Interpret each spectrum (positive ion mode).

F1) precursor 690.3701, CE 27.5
79.0550;219 [C6H7+]
81.0342;242 [C5H5O+]
81.0706;205 [C6H9+]
91.0549;176 [C7H7+]
93.0705;260 [C7H9+]
95.0861;246 [C7H11+]
107.0860;223 [C8H11+]
135.1170;325 [C10H15+]
145.1013;194 [C11H13+]
163.1119;414 [C11H15O+]
193.1226;181 [C12H17O2+]
211.1329;200 [C12H19O3+]
227.1279;501 [C12H19O4+]
267.1593;225 [C15H23O4+]
283.1541;431 [C15H23O5+]
285.1698;334 [C15H25O5+]
475.2697;239
493.2801;1000 [C27H41O8+ (C6H15NO6 lost)]
Annotation: Tentatively the lipid MGDG 24:5;O4 (C33H52O14, [M+NH4]+).

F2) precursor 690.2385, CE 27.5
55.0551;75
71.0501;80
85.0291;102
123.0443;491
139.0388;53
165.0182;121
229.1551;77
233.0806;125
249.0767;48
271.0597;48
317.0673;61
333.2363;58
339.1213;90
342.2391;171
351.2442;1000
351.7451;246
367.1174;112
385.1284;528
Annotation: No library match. No confident formula. Low-mass fragments fit 139.0388 C7H7O3+, 123.0443 C7H7O2+, 85.0291 C4H5O2+.

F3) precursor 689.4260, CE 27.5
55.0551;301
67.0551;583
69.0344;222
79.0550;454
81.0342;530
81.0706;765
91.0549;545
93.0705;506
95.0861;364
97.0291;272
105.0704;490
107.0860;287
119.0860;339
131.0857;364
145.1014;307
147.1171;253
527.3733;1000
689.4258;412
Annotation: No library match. No confident formula. Mass differences fit C6H10O5 to 527.3733. Low-mass fragments fit 147.1171 C11H15+, 145.1014 C11H13+, 131.0857 C10H11+, 119.0860 C9H11+, 107.0860 C8H11+, 105.0704 C8H9+, 97.0291 C5H5O2+, 95.0861 C7H11+, 93.0705 C7H9+, 91.0549 C7H7+.

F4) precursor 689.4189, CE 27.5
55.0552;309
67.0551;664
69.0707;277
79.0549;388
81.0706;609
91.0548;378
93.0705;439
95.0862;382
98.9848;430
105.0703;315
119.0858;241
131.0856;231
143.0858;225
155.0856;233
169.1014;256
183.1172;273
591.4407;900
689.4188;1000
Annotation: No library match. No confident formula. Low-mass fragments fit 169.1014 C13H13+, 155.0856 C12H11+, 143.0858 C11H11+, 131.0856 C10H11+, 119.0858 C9H11+, 105.0703 C8H9+, 95.0862 C7H11+, 93.0705 C7H9+, 91.0548 C7H7+.

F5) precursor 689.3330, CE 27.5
55.0551;108 [C4H7+]
67.0551;115 [C5H7+]
69.0707;97 [C5H9+]
79.0550;101 [C6H7+]
81.0707;139 [C6H9+]
83.0863;73 [C6H11+]
91.0549;82 [C7H7+]
93.0703;64 [C7H9+]
95.0863;97 [C7H11+]
105.0704;61 [C8H9+]
445.2002;63 [C28H29O5+]
517.3893;449
592.2670;98 [C34H40O9+•]
601.3195;50
620.2595;145
629.3120;50 [C38H45O8+ (C2H4O2 lost)]
661.3386;82 [C39H49O9+ (CO lost)]
689.3336;1000 [C40H49O10+ (precursor)]
Annotation: Best ion formula, uncertain: C40H49O10+.

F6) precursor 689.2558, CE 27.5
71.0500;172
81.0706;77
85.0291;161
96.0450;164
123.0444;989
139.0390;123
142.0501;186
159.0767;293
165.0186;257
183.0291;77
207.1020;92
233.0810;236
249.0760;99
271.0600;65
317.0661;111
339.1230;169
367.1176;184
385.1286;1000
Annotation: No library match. Ranked ion formulas (unconfirmed): C33H41N2O14+, score 0.19. Low-mass fragments fit 159.0767 C6H11N2O3+, 142.0501 C6H8NO3+, 139.0390 C7H7O3+, 123.0444 C7H7O2+, 96.0450 C5H6NO+.

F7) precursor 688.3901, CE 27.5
67.0551;624 [C5H7+]
79.0550;882 [C6H7+]
81.0342;699 [C5H5O+]
81.0706;653 [C6H9+]
91.0548;800 [C7H7+]
93.0705;788 [C7H9+]
95.0498;440 [C6H7O+]
105.0704;530 [C8H9+]
119.0859;388 [C9H11+]
147.1170;479 [C11H15+]
193.1227;309 [C12H17O2+]
207.1379;338 [C13H19O2+]
211.1330;412 [C12H19O3+]
267.1590;359 [C15H23O4+]
281.1749;1000 [C16H25O4+]
285.1696;315 [C15H25O5+]
473.2899;901
491.3012;976 [C28H43O7+ (C6H15NO6 lost)]
Annotation: Likely formula C34H54O13 ([M+NH4]+, ion C34H58NO13+).

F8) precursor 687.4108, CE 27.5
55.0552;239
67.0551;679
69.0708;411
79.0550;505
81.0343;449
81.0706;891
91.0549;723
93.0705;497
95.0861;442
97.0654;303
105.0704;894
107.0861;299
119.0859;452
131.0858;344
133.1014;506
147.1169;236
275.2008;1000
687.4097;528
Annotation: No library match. No confident formula. Low-mass fragments fit 147.1169 C11H15+, 133.1014 C10H13+, 131.0858 C10H11+, 119.0859 C9H11+, 107.0861 C8H11+, 105.0704 C8H9+, 97.0654 C6H9O+, 95.0861 C7H11+, 93.0705 C7H9+, 91.0549 C7H7+.

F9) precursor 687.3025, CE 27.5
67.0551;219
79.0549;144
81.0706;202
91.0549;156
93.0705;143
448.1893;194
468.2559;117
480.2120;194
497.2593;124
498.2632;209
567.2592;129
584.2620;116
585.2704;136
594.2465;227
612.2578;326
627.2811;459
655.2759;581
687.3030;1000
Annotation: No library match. No confident formula. Mass differences fit CH4O to 655.2759, C2H4O2 to 627.2811. Low-mass fragments fit 93.0705 C7H9+, 91.0549 C7H7+.

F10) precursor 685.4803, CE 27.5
55.0551;159 [C4H7+]
57.0708;384 [C4H9+]
67.0551;366 [C5H7+]
71.0864;291 [C5H11+]
79.0550;404 [C6H7+]
81.0706;459 [C6H9+]
85.1020;158 [C6H13+]
91.0547;156 [C7H7+]
93.0706;329 [C7H9+]
95.0862;434 [C7H11+]
105.0704;145 [C8H9+]
107.0858;212 [C8H11+]
113.0001;200 [CH6O4P+]
121.1018;151 [C9H13+]
261.2212;235 [C18H29O+]
313.2745;210 [C19H37O3+]
317.2476;320 [C21H33O2+]
573.4872;1000 [C37H65O4+ (CH5O4P lost)]
Annotation: [M+H]+ of C38H69O8P; a weak lead is CCC=CCC=CCC=CCCCCCCCC(=O)OC(COC(=O)CCCCCCCCCCCCCCC)COP(=O)(O)OC or something close to it. Likely class: Glycerophospholipids.
Ranked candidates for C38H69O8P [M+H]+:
  54% CCC=CCC=CCC=CCCCCCCCC(=O)OC(COC(=O)CCCCCCCCCCCCCCC)COP(=O)(O)OC
  5% CCC=CCC=CCC=CCCCCCCCC(=O)OCC(COP(=O)(O)OC)OC(=O)CCCCCCCCCCCCCCC (in silico)
  41% none of these

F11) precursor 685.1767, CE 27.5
95.0498;24
111.0444;22
119.0498;45 [C8H7O+]
123.0444;544 [C7H7O2+]
139.0391;1000 [C7H7O3+]
143.0491;23
147.0442;192 [C9H7O2+]
151.0392;30
161.0597;70 [C10H9O2+]
163.0393;23
165.0549;134 [C9H9O3+]
177.0552;24
179.0706;26
207.0655;58 [C11H11O4+]
273.0761;28
291.0864;401 [C15H15O6+]
Annotation: Best ion formula, uncertain: C33H33O16+.

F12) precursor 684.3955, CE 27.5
55.0551;115 [C4H7+]
67.0551;292 [C5H7+]
79.0549;406 [C6H7+]
81.0705;231 [C6H9+]
83.0499;77 [C5H7O+]
91.0548;325 [C7H7+]
93.0705;445 [C7H9+]
95.0498;95 [C6H7O+]
95.0861;166 [C7H11+]
105.0703;250 [C8H9+]
107.0859;96 [C8H11+]
119.0858;146 [C9H11+]
129.0702;136 [C10H9+]
147.1168;226 [C11H15+]
171.1170;179 [C13H15+]
207.1383;248 [C13H19O2+]
281.1747;532 [C16H25O4+]
487.3055;1000 [C29H43O6+ (C6H15NO6 lost)]
Annotation: Likely formula C35H54O12 ([M+NH4]+, ion C35H58NO12+).

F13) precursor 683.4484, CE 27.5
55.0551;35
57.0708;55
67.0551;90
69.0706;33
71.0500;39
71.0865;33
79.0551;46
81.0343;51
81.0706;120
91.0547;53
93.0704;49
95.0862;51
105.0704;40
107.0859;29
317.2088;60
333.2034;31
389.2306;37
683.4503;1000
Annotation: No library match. No confident formula. Low-mass fragments fit 107.0859 C8H11+, 105.0704 C8H9+, 93.0704 C7H9+, 91.0547 C7H7+.

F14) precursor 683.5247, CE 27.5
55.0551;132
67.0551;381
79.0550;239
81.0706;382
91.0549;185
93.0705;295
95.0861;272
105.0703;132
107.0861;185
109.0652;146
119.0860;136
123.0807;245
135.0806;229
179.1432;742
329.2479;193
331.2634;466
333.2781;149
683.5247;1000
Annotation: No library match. No confident formula. Low-mass fragments fit 135.0806 C9H11O+, 123.0807 C8H11O+, 119.0860 C9H11+, 109.0652 C7H9O+, 107.0861 C8H11+, 105.0703 C8H9+, 95.0861 C7H11+, 93.0705 C7H9+, 91.0549 C7H7+.

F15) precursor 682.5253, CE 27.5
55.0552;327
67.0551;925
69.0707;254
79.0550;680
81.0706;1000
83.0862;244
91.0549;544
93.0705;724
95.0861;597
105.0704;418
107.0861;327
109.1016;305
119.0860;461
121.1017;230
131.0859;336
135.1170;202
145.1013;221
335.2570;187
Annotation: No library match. No confident formula. Low-mass fragments fit 145.1013 C11H13+, 135.1170 C10H15+, 131.0859 C10H11+, 121.1017 C9H13+, 119.0860 C9H11+, 109.1016 C8H13+, 107.0861 C8H11+, 105.0704 C8H9+, 95.0861 C7H11+, 93.0705 C7H9+.

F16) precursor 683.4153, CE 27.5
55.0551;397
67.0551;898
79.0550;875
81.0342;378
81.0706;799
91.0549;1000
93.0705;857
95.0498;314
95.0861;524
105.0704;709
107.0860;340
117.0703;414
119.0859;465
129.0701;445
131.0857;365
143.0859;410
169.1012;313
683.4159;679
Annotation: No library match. No confident formula. Low-mass fragments fit 169.1012 C13H13+, 143.0859 C11H11+, 131.0857 C10H11+, 129.0701 C10H9+, 119.0859 C9H11+, 117.0703 C9H9+, 107.0860 C8H11+, 105.0704 C8H9+, 95.0861 C7H11+, 95.0498 C6H7O+, 93.0705 C7H9+, 91.0549 C7H7+.

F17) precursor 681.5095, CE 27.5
67.0551;384 [C5H7+]
69.0707;192 [C5H9+]
79.0550;382 [C6H7+]
81.0706;387 [C6H9+]
91.0549;421 [C7H7+]
93.0705;346 [C7H9+]
95.0861;362 [C7H11+]
105.0704;384 [C8H9+]
107.0860;264 [C8H11+]
109.0652;200 [C7H9O+]
119.0859;285 [C9H11+]
123.0808;305 [C8H11O+]
133.1015;192 [C10H13+]
135.0806;296 [C9H11O+]
179.1432;1000 [C12H19O+]
331.2633;561 [C22H35O2+]
333.2800;212 [C22H37O2+]
681.5092;968 [C43H69O6+ (precursor)]
Annotation: Best ion formula, uncertain: C43H69O6+.

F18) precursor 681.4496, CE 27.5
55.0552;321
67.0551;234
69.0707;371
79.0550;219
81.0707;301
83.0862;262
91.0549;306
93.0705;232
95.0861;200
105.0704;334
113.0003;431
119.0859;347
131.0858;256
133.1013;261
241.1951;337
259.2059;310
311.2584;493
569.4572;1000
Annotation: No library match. No confident formula. Low-mass fragments fit 133.1013 C10H13+, 131.0858 C10H11+, 119.0859 C9H11+, 105.0704 C8H9+, 95.0861 C7H11+, 93.0705 C7H9+.

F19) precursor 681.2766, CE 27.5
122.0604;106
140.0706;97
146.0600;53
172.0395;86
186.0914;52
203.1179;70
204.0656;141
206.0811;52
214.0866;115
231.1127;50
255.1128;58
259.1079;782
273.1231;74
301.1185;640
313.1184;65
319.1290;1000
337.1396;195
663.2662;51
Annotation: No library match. Ranked ion formulas (unconfirmed): C34H41N4O11+, score 0.39. Low-mass fragments fit 140.0706 C7H10NO2+, 122.0604 C7H8NO+.

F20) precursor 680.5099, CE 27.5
55.0551;366 [C4H7+]
67.0551;833 [C5H7+]
71.0864;284 [C5H11+]
79.0549;793 [C6H7+]
81.0706;1000 [C6H9+]
91.0548;555 [C7H7+]
93.0704;888 [C7H9+]
95.0862;673 [C7H11+]
105.0706;343 [C8H9+]
107.0861;532 [C8H11+]
109.1015;277 [C8H13+]
119.0858;304 [C9H11+]
121.1014;378 [C9H13+]
133.1012;280 [C10H13+]
135.1169;347 [C10H15+]
179.1434;680 [C12H19O+]
277.2174;322 [C18H29O2+]
351.2531;269 [C21H35O4+]
Annotation: Best ion formula, uncertain: C39H70NO8+.

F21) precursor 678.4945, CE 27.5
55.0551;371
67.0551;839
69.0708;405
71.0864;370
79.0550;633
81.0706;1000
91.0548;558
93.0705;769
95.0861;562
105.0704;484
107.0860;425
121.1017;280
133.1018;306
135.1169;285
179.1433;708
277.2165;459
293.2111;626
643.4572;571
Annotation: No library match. No confident formula. Mass differences fit H2O + NH3 to 643.4572. Low-mass fragments fit 135.1169 C10H15+, 133.1018 C10H13+, 121.1017 C9H13+, 107.0860 C8H11+, 105.0704 C8H9+, 95.0861 C7H11+, 93.0705 C7H9+, 91.0548 C7H7+.

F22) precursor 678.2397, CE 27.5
71.0500;190 [C4H7O+]
81.0706;88 [C6H9+]
85.0291;207 [C4H5O2+]
123.0444;1000 [C7H7O2+]
139.0392;139 [C7H7O3+]
151.0393;80 [C8H7O3+]
163.0392;63 [C9H7O3+]
165.0186;273 [C8H5O4+]
165.0550;65 [C9H9O3+]
183.0287;78 [C8H7O5+]
207.1013;94 [C12H15O3+]
219.1014;83 [C13H15O3+]
233.0812;243 [C13H13O4+]
249.0760;102 [C13H13O5+]
317.0659;112 [C16H13O7+]
339.1233;191 [C20H19O5+]
367.1179;246 [C21H19O6+]
385.1286;925 [C21H21O7+]
Annotation: Best ion formula, uncertain: C32H40NO15+.

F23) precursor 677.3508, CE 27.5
55.0551;23 [C4H7+]
61.0293;30 [C2H5O2+]
67.0551;63 [C5H7+]
73.0293;25 [C3H5O2+]
79.0549;52 [C6H7+]
81.0342;24 [C5H5O+]
81.0706;72 [C6H9+]
85.0291;29 [C4H5O2+]
91.0549;34 [C7H7+]
93.0704;62 [C7H9+]
95.0498;21 [C6H7O+]
95.0861;28 [C7H11+]
97.0289;30 [C5H5O2+]
105.0703;36 [C8H9+]
107.0860;27 [C8H11+]
453.2097;72 [C21H34NaO9+]
465.2100;65 [C22H34NaO9+]
677.3507;1000 [C34H54NaO12+ (precursor)]
Annotation: Best ion formula, uncertain: C34H54NaO12+.

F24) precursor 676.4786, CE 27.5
55.0551;497 [C4H7+]
67.0551;903 [C5H7+]
69.0707;493 [C5H9+]
79.0550;656 [C6H7+]
81.0706;867 [C6H9+]
91.0549;735 [C7H7+]
93.0704;668 [C7H9+]
95.0860;413 [C7H11+]
105.0704;757 [C8H9+]
107.0861;434 [C8H11+]
119.0860;543 [C9H11+]
133.1015;450 [C10H13+]
145.1015;325 [C11H13+]
259.2063;317 [C18H27O+]
275.2007;464 [C18H27O2+]
291.1957;1000 [C18H27O3+]
333.2414;341
623.4329;318 [C39H59O6+ (2 H2O + NH3 lost)]
Annotation: Best ion formula, uncertain: C39H66NO8+.

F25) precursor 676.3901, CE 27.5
67.0551;589 [C5H7+]
79.0549;448 [C6H7+]
81.0342;604 [C5H5O+]
81.0706;646 [C6H9+]
83.0862;310 [C6H11+]
85.0291;238 [C4H5O2+]
91.0548;402 [C7H7+]
93.0705;488 [C7H9+]
95.0497;224 [C6H7O+]
107.0860;259 [C8H11+]
149.1328;236 [C11H17+]
193.1226;370 [C12H17O2+]
211.1331;450 [C12H19O3+]
267.1595;284 [C15H23O4+]
269.1747;641 [C15H25O4+]
285.1693;367 [C15H25O5+]
461.2904;660
479.3009;1000 [C27H43O7+ (C6H15NO6 lost)]
Annotation: Likely formula C33H54O13 ([M+NH4]+, ion C33H58NO13+).

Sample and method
Species named by the depositors: Saraca dives
Instrument: Q Exactive
Project: Reference metabolome of Saraca dives, several tissues, redundant spectra removed
